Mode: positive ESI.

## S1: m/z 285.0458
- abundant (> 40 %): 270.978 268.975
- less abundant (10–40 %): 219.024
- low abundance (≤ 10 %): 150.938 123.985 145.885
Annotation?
Likely inorganic or metal-containing ion. Confidence 0.80. Observed at 15.4 min.

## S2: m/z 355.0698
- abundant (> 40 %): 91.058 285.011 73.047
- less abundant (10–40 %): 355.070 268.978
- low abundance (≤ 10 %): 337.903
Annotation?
Likely siloxane background ion. Confidence 0.95. Observed at 15.4 min.

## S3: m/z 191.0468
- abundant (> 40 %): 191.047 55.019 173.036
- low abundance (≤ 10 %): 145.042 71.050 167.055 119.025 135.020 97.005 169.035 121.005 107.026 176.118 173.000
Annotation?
Best ion formula, uncertain: C7H12O4P+. Confidence 0.61. Observed at 15.4 min.
Fragment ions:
- 55.019 = C3H3O+
- 71.050 = C4H7O+
- 97.005 = CH6O3P+ (loss of C6H6O)
- 135.020 = C4H8O3P+ (loss of C3H4O)
- 173.036 = C7H10O3P+ (loss of H2O)
- 191.047 = C7H12O4P+ (precursor)

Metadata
MS platform: Q Exactive HF
Study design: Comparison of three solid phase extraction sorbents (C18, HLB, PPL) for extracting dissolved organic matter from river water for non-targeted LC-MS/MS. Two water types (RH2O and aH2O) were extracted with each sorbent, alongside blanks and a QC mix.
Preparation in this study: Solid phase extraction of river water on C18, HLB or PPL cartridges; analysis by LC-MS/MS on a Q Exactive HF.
Run type: pooled QC
Project: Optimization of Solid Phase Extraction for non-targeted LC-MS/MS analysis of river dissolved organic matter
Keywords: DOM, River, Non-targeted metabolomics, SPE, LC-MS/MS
